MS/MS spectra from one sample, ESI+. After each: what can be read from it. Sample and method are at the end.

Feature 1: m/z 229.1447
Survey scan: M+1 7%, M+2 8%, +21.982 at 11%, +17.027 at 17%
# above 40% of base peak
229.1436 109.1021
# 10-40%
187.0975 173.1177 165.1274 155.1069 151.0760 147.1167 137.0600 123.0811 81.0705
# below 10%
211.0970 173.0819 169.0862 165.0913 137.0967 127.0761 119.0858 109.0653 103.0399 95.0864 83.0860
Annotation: Neutral losses: C3H6 to 187.0975. Fragments with one fitting formula: 127.0761 C7H11O2+, 123.0811 C8H11O+, 109.1021 C8H13+, 95.0864 C7H11+, 83.0860 C6H11+, 81.0705 C6H9+. Elutes at 0.1 min. Collision energy 25.

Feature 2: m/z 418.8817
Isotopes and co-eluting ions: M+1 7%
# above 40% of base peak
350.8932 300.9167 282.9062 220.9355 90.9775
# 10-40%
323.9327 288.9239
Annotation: Reads as inorganic or metal-containing ion. Elutes at 0.1 min. Collision energy 25.

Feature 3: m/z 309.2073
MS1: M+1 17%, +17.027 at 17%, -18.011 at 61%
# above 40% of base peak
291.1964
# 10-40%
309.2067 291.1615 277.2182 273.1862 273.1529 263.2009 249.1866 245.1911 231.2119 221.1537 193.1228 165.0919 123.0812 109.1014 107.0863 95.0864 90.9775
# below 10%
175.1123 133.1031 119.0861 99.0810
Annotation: The ion is C18H29O4+. Elutes at 0.1 min. Collision energy 25.

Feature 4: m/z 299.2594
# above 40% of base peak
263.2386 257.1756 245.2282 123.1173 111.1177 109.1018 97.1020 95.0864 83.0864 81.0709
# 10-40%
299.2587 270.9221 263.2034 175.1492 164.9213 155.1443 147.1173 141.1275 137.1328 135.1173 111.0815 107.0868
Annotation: Ion C18H35O3+, likely [M+H]+ of C18H34O3; structure open. The spectrum may be mixed. Elutes at 0.1 min. Collision energy 25.
Peak assignments: 81.0709 = C6H9+ | 83.0864 = C6H11+ | 95.0864 = C7H11+ | 97.1020 = C7H13+ | 107.0868 = C8H11+ | 109.1018 = C8H13+ | 111.0815 = C7H11O+ | 111.1177 = C8H15+ | 123.1173 = C9H15+ | 135.1173 = C10H15+ | 137.1328 = C10H17+ | 147.1173 = C11H15+ | 155.1443 = C10H19O+ | 245.2282 = C18H29+ (3 H2O lost) | 263.2386 = C18H31O+ (2 H2O lost) | 299.2587 = precursor
Candidates for C18H34O3 [M+H]+, with the chance of each: FA 18:1+1O, CCCCCCCCC1OC1CCCCCCCC(=O)O: 0.22 | 10-Oxooctadecanoic acid, CCCCCCCCC(=O)CCCCCCCCC(=O)O: 0.05 | 12-Oxooctadecanoic acid, CCCCCCC(=O)CCCCCCCCCCC(=O)O: 0.04 | other: 0.69

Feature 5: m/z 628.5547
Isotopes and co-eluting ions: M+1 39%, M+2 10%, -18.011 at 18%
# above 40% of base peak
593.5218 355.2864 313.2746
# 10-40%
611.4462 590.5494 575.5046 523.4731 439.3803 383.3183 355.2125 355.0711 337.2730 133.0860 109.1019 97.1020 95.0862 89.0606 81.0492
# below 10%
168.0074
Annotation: The ion is C37H74NO6+. A better scan would help confirm this. Elutes at 0.1 min. Collision energy 25.

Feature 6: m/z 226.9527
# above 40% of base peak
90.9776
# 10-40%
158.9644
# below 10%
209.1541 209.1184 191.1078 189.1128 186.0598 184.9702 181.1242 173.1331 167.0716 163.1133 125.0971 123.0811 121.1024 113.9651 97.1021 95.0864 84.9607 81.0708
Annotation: No confident match or formula. The spectrum may be mixed. Elutes at 0.1 min. Collision energy 25.

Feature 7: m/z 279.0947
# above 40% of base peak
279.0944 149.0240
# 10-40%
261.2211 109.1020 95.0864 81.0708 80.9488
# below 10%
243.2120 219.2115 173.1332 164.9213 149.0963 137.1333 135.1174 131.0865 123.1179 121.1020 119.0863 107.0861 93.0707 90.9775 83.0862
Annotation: Tentative composition C18H16OP+. The call may need more than this one scan. The spectrum may be mixed. Elutes at 0.1 min. Collision energy 25.

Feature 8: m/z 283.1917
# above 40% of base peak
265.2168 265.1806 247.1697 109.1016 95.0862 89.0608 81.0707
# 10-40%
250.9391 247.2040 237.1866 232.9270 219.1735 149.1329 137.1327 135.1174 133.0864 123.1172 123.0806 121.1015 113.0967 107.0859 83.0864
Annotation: Ion C16H27O4+, likely [M+H]+ of C16H26O4; structure open. The spectrum may be mixed. Elutes at 0.1 min. Collision energy 25.
Peak assignments: 81.0707 = C6H9+ | 83.0864 = C6H11+ | 95.0862 = C7H11+ | 107.0859 = C8H11+ | 109.1016 = C8H13+ | 113.0967 = C7H13O+ | 121.1015 = C9H13+ | 123.0806 = C8H11O+ | 123.1172 = C9H15+ | 135.1174 = C10H15+ | 137.1327 = C10H17+ | 149.1329 = C11H17+ | 237.1866 = C15H25O2+ (CH2O2 lost)

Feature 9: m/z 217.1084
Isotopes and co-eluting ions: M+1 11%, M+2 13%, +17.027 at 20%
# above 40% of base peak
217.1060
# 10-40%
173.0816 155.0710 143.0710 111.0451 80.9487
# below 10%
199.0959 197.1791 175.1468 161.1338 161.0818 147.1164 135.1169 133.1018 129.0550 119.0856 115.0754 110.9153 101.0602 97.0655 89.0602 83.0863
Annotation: Fragments with one fitting formula: 111.0451 C6H7O2+, 101.0602 C5H9O2+, 97.0655 C6H9O+, 89.0602 C4H9O2+, 83.0863 C6H11+. Elutes at 0.1 min. Collision energy 25.

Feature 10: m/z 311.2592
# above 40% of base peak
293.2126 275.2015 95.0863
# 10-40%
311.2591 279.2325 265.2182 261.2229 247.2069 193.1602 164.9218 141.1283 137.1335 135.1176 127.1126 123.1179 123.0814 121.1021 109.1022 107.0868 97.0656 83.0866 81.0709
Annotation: Tentative composition C19H35O3+. The call may need more than this one scan. The spectrum may be mixed. Elutes at 0.1 min. Collision energy 25.
Peak assignments: 81.0709 = C6H9+ | 83.0866 = C6H11+ | 95.0863 = C7H11+ | 97.0656 = C6H9O+ | 107.0868 = C8H11+ | 109.1022 = C8H13+ | 121.1021 = C9H13+ | 123.0814 = C8H11O+ | 123.1179 = C9H15+ | 127.1126 = C8H15O+ | 135.1176 = C10H15+ | 137.1335 = C10H17+ | 141.1283 = C9H17O+ | 193.1602 = C13H21O+ | 247.2069 = C17H27O+ (C2H8O2 lost) | 261.2229 = C18H29O+ (CH6O2 lost) | 265.2182 = C17H29O2+ (C2H6O lost) | 311.2591 = precursor

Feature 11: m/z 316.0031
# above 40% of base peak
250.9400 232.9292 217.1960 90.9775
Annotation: Reads as inorganic or metal-containing ion. Elutes at 0.1 min. Collision energy 25.

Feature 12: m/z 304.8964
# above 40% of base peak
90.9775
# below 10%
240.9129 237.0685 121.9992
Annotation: Reads as inorganic or metal-containing ion. A better scan would help confirm this. Elutes at 0.1 min. Collision energy 25.

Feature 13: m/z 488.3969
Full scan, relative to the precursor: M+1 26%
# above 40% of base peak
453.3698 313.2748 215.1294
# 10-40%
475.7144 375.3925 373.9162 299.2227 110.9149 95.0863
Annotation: The ion is C27H54NO6+. A better scan would help confirm this. Elutes at 0.1 min. Collision energy 25.

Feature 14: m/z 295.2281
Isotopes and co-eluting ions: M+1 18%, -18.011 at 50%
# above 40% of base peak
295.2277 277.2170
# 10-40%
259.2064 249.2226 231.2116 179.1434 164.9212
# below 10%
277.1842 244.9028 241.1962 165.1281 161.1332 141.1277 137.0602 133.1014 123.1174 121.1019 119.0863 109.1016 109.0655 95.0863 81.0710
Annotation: The ion is C18H31O3+. Elutes at 0.2 min. Collision energy 25.

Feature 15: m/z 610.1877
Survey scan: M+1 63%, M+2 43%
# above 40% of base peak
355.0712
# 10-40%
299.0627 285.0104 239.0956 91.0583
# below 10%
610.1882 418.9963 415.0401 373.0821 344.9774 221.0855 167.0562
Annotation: Reads as siloxane background ion. Elutes at 0.2 min. Collision energy 25.

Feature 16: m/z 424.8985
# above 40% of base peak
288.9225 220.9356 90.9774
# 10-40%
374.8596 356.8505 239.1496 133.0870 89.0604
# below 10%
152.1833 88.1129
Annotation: Fragments with one fitting formula: 133.0870 C6H13O3+, 89.0604 C4H9O2+, 88.1129 C5H14N+. Elutes at 0.2 min. Collision energy 25.

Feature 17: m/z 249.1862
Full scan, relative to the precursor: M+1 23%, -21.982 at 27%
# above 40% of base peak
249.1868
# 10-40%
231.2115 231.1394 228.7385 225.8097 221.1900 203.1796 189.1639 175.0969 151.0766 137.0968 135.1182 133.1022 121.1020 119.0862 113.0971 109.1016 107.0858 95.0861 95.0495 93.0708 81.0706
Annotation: The ion is C16H25O2+. Elutes at 0.2 min. Collision energy 25.
Peak assignments: 81.0706 = C6H9+ | 93.0708 = C7H9+ | 95.0495 = C6H7O+ | 95.0861 = C7H11+ | 107.0858 = C8H11+ | 109.1016 = C8H13+ | 113.0971 = C7H13O+ | 119.0862 = C9H11+ | 121.1020 = C9H13+ | 133.1022 = C10H13+ | 135.1182 = C10H15+ | 137.0968 = C9H13O+ | 151.0766 = C9H11O2+ (C7H14 lost) | 249.1868 = precursor

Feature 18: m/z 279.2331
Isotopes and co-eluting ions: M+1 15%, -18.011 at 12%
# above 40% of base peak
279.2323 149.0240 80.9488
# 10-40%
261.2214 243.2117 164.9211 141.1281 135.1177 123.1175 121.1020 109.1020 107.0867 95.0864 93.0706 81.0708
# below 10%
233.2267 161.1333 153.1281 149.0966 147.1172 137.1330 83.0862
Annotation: The ion is C18H31O2+. Elutes at 0.2 min. Collision energy 25.

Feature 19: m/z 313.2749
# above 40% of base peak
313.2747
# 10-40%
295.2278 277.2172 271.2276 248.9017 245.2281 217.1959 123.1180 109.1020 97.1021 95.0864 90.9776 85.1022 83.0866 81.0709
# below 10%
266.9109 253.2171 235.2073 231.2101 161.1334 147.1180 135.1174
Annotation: The ion is C19H37O3+. Possibly formed in the source. The spectrum may be mixed. Elutes at 0.2 min. Collision energy 25.
Peak assignments: 81.0709 = C6H9+ | 83.0866 = C6H11+ | 85.1022 = C6H13+ | 95.0864 = C7H11+ | 97.1021 = C7H13+ | 109.1020 = C8H13+ | 123.1180 = C9H15+ | 135.1174 = C10H15+ | 147.1180 = C11H15+ | 161.1334 = C12H17+ | 217.1959 = C16H25+ (C3H12O3 lost) | 235.2073 = C16H27O+ (C3H10O2 lost) | 245.2281 = C18H29+ (CH8O3 lost) | 313.2747 = precursor

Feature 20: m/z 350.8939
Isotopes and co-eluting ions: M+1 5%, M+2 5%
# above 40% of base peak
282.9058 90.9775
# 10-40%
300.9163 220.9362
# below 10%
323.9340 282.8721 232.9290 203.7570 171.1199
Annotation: Reads as inorganic or metal-containing ion. Elutes at 0.2 min. Collision energy 25.

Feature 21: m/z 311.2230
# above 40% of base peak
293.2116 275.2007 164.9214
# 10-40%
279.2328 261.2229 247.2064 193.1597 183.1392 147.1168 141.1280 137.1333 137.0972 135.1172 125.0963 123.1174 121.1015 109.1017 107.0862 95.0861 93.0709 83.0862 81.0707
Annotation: The ion is C18H31O4+. The spectrum may be mixed. Elutes at 0.2 min. Collision energy 25.
Peak assignments: 81.0707 = C6H9+ | 83.0862 = C6H11+ | 93.0709 = C7H9+ | 95.0861 = C7H11+ | 107.0862 = C8H11+ | 109.1017 = C8H13+ | 121.1015 = C9H13+ | 123.1174 = C9H15+ | 125.0963 = C8H13O+ | 135.1172 = C10H15+ | 137.0972 = C9H13O+ | 137.1333 = C10H17+ | 141.1280 = C9H17O+ | 183.1392 = C11H19O2+ | 193.1597 = C13H21O+

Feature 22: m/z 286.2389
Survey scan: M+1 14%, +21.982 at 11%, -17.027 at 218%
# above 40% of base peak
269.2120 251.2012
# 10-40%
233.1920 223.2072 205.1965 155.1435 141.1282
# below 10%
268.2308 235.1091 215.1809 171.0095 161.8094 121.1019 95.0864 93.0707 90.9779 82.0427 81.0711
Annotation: The ion is C16H32NO3+. A better scan would help confirm this. Elutes at 0.2 min. Collision energy 25.

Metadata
Sample origin: Mus musculus
Acquired on: Thermo Q Exactive Plus Orbitrap
Study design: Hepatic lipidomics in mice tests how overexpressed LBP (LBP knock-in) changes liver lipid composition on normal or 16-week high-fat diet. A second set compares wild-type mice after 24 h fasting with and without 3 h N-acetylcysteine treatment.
Treatment: normal diet
Material: liver
Method: positive mode, reversed phase C18
Genotype: LBP overexpression knock-in (LBP KI/KI)
Time: 16 weeks
Data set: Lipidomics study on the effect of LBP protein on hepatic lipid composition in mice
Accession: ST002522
